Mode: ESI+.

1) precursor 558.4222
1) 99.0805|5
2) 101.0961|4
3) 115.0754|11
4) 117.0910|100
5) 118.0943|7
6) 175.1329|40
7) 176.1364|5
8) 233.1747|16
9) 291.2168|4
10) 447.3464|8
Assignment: [M+NH4]+ of C27H56O10; best candidate, uncertain: PPG (9), CC(O)COC(C)COC(C)COC(C)COC(C)COC(C)COC(C)COC(C)COC(C)CO. Likely class: Organooxygen compounds. Estimated probability 0.67. RT 251 s.
Fragment ions: 99.0805: C6H11O+; 101.0961: C6H13O+; 115.0754: C6H11O2+; 117.0910: C6H13O2+; 175.1329: C9H19O3+; 233.1747: C12H25O4+
Structure candidates for C27H56O10 [M+NH4]+, most likely first: 0.67 PPG (9), CC(O)COC(C)COC(C)COC(C)COC(C)COC(C)COC(C)COC(C)COC(C)CO; 0.33 none of these

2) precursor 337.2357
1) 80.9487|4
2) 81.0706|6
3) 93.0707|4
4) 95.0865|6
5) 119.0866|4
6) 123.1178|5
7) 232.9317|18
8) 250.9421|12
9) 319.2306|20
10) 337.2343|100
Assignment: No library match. Formula: undetermined. Small ions: 123.1178 C9H15+, 95.0865 C7H11+, 93.0707 C7H9+, 81.0706 C6H9+. RT 251 s.

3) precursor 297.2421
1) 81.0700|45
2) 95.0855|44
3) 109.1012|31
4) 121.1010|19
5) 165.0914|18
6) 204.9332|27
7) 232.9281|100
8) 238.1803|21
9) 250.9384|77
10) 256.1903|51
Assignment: Ion formula C18H33O3+; adduct and structure open. A better scan would help confirm this. Much of the strong signal is not assigned to this ion. RT 251 s.

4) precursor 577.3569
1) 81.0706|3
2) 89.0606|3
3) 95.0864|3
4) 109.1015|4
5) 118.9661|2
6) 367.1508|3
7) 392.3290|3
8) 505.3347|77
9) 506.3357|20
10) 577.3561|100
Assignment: Ion formula probably C27H54NaO11+. A better scan would help confirm this. Estimated probability 0.73. RT 253 s.
Fragment ions: 95.0864: C7H11+; 109.1015: C8H13+; 577.3561: C27H54NaO11+ (precursor)
Structure candidates for C27H54O11 [M+Na]+, most likely first: 0.32 CCCCCCCCOCCOCCOCCOCCOCCOCCOCCOCCOCCC(=O)O; 0.68 none of these

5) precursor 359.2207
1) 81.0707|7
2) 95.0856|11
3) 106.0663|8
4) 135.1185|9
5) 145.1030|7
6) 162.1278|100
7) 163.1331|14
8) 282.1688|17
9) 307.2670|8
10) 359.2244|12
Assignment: Ion formula probably C20H32NaO4+. Another ion of the same compound would help confirm this. Much of the strong signal is not assigned to this ion. RT 253 s.

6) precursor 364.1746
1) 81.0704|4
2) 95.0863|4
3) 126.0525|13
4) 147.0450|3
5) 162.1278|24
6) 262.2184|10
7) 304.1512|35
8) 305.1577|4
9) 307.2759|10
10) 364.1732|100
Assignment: Ion formula probably C17H27NNaO6+. Estimated probability 0.71. RT 254 s.
Fragment ions: 81.0704: C6H9+; 95.0863: C7H11+; 126.0525: C4H9NNaO2+; 147.0450: C9H7O2+; 162.1278: C11H16N+; 304.1512: C15H23NNaO4+ (loss of C2H4O2); 305.1577: C15H24NNaO4+•; 364.1732: C17H27NNaO6+ (precursor)

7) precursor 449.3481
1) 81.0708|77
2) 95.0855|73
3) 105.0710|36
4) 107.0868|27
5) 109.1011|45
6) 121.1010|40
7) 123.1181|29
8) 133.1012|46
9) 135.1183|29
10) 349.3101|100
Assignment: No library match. Formula candidates: C24H49O7+, score 0.39. Small ions: 133.1012 C10H13+, 121.1010 C9H13+, 109.1011 C8H13+, 95.0855 C7H11+, 81.0708 C6H9+. RT 255 s.

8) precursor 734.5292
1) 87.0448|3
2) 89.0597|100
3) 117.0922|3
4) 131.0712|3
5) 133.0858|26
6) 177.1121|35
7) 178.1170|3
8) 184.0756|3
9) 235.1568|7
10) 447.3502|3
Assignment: Likely formula C35H72O14 ([M+NH4]+, ion C35H76NO14+). Estimated probability 0.76. RT 255 s.
Fragment ions: 89.0597: C4H9O2+; 133.0858: C6H13O3+; 177.1121: C8H17O4+
Structure candidates for C35H72O14 [M+NH4]+, most likely first: 0.14 CC(CO)OCC(C)OCC(C)OCC(C)OCC(C)OCC(C)OCC(C)OCC(C)OCC(C)OCCOCCOCCOCCO (in silico); 0.05 CCCCCCCCCOCCOCCOCCOCCOCCOCCOCCOCCOCCOCCOCCOCCOCCO; 0.81 none of these

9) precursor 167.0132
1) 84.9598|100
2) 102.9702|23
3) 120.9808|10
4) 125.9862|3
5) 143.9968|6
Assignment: Reads as inorganic or metal-containing ion. Estimated probability 0.80. RT 256 s.

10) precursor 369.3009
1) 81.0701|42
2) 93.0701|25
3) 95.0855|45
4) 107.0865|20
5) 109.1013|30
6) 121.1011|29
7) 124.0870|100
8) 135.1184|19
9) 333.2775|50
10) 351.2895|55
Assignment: Ion formula C22H41O4+; adduct and structure open. Estimated probability 0.93. RT 256 s.
Fragment ions: 81.0701: C6H9+; 93.0701: C7H9+; 95.0855: C7H11+; 107.0865: C8H11+; 109.1013: C8H13+; 121.1011: C9H13+; 333.2775: C22H37O2+ (loss of 2 H2O); 351.2895: C22H39O3+ (loss of H2O)

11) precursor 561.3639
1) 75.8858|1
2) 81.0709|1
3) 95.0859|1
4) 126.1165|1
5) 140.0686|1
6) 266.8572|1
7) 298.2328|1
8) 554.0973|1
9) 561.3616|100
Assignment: Ion formula C27H54NaO10+; adduct and structure open. Another ion of the same compound would help confirm this. RT 258 s.

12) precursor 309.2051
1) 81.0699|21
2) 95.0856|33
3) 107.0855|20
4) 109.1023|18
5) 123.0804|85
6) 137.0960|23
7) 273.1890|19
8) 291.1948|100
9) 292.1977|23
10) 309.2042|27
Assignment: Ion formula probably C18H29O4+. Estimated probability 0.65. RT 259 s.
Fragment ions: 81.0699: C6H9+; 95.0856: C7H11+; 107.0855: C8H11+; 123.0804: C8H11O+; 137.0960: C9H13O+; 291.1948: C18H27O3+ (loss of H2O); 309.2042: C18H29O4+ (precursor)

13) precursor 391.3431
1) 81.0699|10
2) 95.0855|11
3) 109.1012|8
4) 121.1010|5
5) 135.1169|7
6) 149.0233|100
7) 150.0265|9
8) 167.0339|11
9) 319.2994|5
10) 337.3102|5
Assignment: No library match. Formula: undetermined. Small ions: 135.1169 C10H15+, 121.1010 C9H13+, 109.1012 C8H13+, 95.0855 C7H11+, 81.0699 C6H9+. RT 260 s.

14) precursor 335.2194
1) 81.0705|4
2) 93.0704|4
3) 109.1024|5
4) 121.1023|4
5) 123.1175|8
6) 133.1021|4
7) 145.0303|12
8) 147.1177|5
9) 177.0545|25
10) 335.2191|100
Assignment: Ion formula probably C18H32NaO4+. RT 261 s.

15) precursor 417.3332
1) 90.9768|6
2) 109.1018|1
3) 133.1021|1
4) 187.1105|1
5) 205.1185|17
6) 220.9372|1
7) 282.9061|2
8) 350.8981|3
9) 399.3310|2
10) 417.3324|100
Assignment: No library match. Formula: undetermined. Small ions: 133.1021 C10H13+, 109.1018 C8H13+. RT 262 s.

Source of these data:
Organism: Zea mays with Bacillus subtilis
Acquired on: Q-Exactive
Preparation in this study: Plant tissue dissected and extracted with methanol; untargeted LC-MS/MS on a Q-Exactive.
Extract: methanol
Treatment: Bacillus subtilis inoculation
Material: corn plant tissue
Title: Corn-Bacillus Interaction V
Tags: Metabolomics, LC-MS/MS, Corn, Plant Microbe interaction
